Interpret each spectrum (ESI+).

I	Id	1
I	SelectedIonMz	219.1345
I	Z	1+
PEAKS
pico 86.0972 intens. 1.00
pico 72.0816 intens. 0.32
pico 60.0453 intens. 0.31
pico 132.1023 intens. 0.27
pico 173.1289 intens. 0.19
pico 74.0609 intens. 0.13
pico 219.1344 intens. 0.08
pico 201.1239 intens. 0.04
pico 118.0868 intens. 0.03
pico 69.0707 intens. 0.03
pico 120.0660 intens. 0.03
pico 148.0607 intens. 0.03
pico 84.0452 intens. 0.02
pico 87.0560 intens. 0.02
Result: Ion C9H19N2O4+, likely [M+H]+ of C9H18N2O4; structure open. Confidence 0.98. Elutes at 44 s.
Structure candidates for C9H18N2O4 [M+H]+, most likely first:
  Serylleucine, CC(C)CC(NC(=O)C(N)CO)C(=O)O, p=30%
  Ser-Ile, CCC(C)C(NC(=O)C(N)CO)C(=O)O, p=13%
  something else, p=57%
Annotated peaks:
  219.1344: C9H19N2O4+ precursor
  173.1289: C8H17N2O2+ (loss of CH2O2)
  132.1023: C6H14NO2+ (loss of C3H5NO2)
  86.0972: C5H12N+ (loss of C4H7NO4)
  74.0609: C3H8NO+ (loss of C6H11NO3)
  72.0816: C4H10N+ (loss of C5H9NO4)
  60.0453: C2H6NO+ (loss of C7H13NO3)

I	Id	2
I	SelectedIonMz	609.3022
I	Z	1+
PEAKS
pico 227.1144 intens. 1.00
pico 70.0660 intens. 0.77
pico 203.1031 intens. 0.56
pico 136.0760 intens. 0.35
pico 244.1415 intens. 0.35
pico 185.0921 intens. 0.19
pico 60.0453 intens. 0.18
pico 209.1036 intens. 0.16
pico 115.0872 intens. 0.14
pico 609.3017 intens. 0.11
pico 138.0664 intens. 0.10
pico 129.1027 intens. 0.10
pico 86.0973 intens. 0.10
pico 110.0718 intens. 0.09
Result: Tentative composition C26H41N8O9+. This ion alone may not settle the call. Confidence 0.75. Elutes at 62 s.
Annotated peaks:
  609.3017: C26H41N8O9+ precursor
  244.1415: C9H18N5O3+
  227.1144: C9H15N4O3+
  203.1031: C8H15N2O4+
  185.0921: C8H13N2O3+
  138.0664: C6H8N3O+
  136.0760: C8H10NO+
  129.1027: C6H13N2O+
  115.0872: C5H11N2O+
  110.0718: C5H8N3+
  86.0973: C5H12N+
  70.0660: C4H8N+
  60.0453: C2H6NO+

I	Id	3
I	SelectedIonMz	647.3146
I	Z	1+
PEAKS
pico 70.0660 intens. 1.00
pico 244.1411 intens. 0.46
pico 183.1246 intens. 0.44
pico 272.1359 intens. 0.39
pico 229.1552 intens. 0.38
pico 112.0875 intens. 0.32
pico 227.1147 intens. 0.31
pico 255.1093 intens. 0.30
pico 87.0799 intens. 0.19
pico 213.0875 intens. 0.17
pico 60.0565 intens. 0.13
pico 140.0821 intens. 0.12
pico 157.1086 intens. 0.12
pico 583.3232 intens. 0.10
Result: Fragments with one fitting formula: 157.1086 C6H13N4O+, 140.0821 C6H10N3O+, 112.0875 C5H10N3+. Elutes at 69 s.

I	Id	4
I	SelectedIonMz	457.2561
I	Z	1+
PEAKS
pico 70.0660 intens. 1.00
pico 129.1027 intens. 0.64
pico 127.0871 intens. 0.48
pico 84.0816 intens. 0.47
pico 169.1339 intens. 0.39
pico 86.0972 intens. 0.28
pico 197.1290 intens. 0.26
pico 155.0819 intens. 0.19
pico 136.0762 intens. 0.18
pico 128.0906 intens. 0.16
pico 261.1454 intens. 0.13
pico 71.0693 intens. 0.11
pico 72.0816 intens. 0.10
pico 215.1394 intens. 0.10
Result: Fragments with one fitting formula: 169.1339 C9H17N2O+, 155.0819 C7H11N2O2+, 136.0762 C8H10NO+, 129.1027 C6H13N2O+, 127.0871 C6H11N2O+, 86.0972 C5H12N+, 84.0816 C5H10N+. Elutes at 127 s.

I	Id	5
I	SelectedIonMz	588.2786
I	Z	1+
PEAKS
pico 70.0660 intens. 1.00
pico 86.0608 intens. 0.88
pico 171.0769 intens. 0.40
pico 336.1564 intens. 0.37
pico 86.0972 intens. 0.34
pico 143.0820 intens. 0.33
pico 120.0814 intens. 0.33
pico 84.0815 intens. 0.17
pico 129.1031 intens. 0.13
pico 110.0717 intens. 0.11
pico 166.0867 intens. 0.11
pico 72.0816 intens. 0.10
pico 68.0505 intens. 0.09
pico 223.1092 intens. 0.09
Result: Fragments with one fitting formula: 171.0769 C7H11N2O3+, 143.0820 C6H11N2O2+, 129.1031 C6H13N2O+, 120.0814 C8H10N+, 110.0717 C5H8N3+, 86.0972 C5H12N+, 86.0608 C4H8NO+, 84.0815 C5H10N+, 72.0816 C4H10N+. Elutes at 177 s.

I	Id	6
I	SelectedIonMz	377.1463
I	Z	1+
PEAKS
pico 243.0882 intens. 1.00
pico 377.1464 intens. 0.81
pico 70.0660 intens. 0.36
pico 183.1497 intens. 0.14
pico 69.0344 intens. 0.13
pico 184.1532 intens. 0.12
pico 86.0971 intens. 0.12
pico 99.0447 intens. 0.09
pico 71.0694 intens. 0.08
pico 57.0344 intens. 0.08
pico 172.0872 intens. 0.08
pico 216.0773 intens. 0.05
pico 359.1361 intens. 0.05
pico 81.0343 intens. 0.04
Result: [M+H]+ of C17H20N4O6, probably Riboflavin, Cc1cc2nc3c(=O)[nH]c(=O)nc-3n(CC(O)C(O)C(O)CO)c2cc1C. Confidence 0.87. Elutes at 267 s.
Structure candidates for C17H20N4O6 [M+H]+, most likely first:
  Riboflavin, Cc1cc2nc3c(=O)[nH]c(=O)nc-3n(CC(O)C(O)C(O)CO)c2cc1C, p=87%
  something else, p=13%
Annotated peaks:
  377.1464: C17H21N4O6+ precursor
  359.1361: C17H19N4O5+ (loss of H2O)
  243.0882: C12H11N4O2+ (*n1c2nc(=O)[nH]c(=O)c-2nc2cc(C)c(C)cc21)
  216.0773: C11H10N3O2+ (loss of C6H11NO4)
  172.0872: C10H10N3+
  99.0447: C5H7O2+
  86.0971: C5H12N+
  81.0343: C5H5O+
  70.0660: C4H8N+
  69.0344: C4H5O+
  57.0344: C3H5O+

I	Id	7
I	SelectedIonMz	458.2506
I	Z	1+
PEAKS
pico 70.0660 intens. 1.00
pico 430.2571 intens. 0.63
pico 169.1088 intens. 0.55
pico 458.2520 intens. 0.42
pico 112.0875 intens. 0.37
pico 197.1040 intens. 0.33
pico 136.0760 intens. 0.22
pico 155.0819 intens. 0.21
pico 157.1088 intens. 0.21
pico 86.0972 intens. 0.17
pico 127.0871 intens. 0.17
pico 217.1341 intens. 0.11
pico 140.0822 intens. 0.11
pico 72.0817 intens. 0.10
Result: Tentative composition C22H32N7O4+. Confidence 0.80. Elutes at 270 s.
Structure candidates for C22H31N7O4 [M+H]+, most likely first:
  N=C(N)NCCCC1NC(=O)CNC(=O)C2CCCN2C(=O)C(Cc2ccccc2)NC1=O (in silico), p=8%
  N=C(N)NCCCC1NC(=O)C(Cc2ccccc2)NC(=O)C2CCCN2C(=O)CNC1=O (in silico), p=4%
  something else, p=88%
Annotated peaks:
  458.2520: C22H32N7O4+ precursor
  430.2571: C21H32N7O3+ (loss of CO)
  217.1341: C13H17N2O+
  197.1040: C8H13N4O2+
  169.1088: C7H13N4O+
  157.1088: C6H13N4O+
  155.0819: C7H11N2O2+
  140.0822: C6H10N3O+
  136.0760: C8H10NO+
  127.0871: C6H11N2O+
  112.0875: C5H10N3+
  86.0972: C5H12N+
  72.0817: C4H10N+
  70.0660: C4H8N+

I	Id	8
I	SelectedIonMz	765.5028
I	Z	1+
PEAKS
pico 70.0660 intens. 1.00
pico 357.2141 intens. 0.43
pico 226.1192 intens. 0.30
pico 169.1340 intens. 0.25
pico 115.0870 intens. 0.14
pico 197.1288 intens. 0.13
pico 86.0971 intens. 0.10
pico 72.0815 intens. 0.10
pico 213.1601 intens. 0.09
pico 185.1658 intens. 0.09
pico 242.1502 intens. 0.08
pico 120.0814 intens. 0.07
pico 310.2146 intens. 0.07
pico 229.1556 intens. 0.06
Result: Fragments with one fitting formula: 169.1340 C9H17N2O+, 120.0814 C8H10N+, 115.0870 C5H11N2O+, 86.0971 C5H12N+, 72.0815 C4H10N+. Elutes at 347 s.

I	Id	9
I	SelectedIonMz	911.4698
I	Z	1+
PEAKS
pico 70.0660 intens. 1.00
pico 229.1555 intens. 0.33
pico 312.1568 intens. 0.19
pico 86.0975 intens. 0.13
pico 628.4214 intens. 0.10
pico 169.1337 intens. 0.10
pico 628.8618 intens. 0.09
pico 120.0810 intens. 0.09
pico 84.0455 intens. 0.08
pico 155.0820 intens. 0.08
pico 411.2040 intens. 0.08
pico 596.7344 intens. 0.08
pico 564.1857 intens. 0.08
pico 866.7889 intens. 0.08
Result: Ion C46H64N8NaO10+, likely [M+Na]+ of C46H64N8O10; structure open. This ion alone may not settle the call. Confidence 0.79. Elutes at 380 s.
Annotated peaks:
  229.1555: C11H21N2O3+
  169.1337: C9H17N2O+
  155.0820: C7H11N2O2+
  120.0810: C8H10N+
  86.0975: C5H12N+
  84.0455: C4H6NO+
  70.0660: C4H8N+

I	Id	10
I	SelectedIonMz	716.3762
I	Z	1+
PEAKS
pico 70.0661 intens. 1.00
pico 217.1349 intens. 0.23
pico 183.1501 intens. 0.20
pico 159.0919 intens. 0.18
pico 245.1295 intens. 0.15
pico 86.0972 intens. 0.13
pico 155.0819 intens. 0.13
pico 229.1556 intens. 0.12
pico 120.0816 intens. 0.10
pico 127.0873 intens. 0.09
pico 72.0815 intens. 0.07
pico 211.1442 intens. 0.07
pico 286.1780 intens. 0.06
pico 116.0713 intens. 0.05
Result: Fragments with one fitting formula: 159.0919 C10H11N2+, 155.0819 C7H11N2O2+, 127.0873 C6H11N2O+, 120.0816 C8H10N+, 116.0713 C5H10NO2+, 86.0972 C5H12N+, 72.0815 C4H10N+. Elutes at 398 s.

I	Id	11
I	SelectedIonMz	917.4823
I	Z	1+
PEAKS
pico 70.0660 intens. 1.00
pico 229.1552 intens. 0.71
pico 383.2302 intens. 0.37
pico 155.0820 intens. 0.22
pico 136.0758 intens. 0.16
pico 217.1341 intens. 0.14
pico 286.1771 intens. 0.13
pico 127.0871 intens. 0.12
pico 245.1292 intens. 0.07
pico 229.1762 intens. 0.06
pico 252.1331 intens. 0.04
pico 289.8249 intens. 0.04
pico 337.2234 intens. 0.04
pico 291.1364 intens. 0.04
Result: Fragments with one fitting formula: 155.0820 C7H11N2O2+, 136.0758 C8H10NO+, 127.0871 C6H11N2O+. Elutes at 467 s.

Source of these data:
Mass spectrometer: Q Exactive
Run type: medium control
Extract: methanol-water 1:1
Treatment: chemical mixture added
Time: 18 h
Method: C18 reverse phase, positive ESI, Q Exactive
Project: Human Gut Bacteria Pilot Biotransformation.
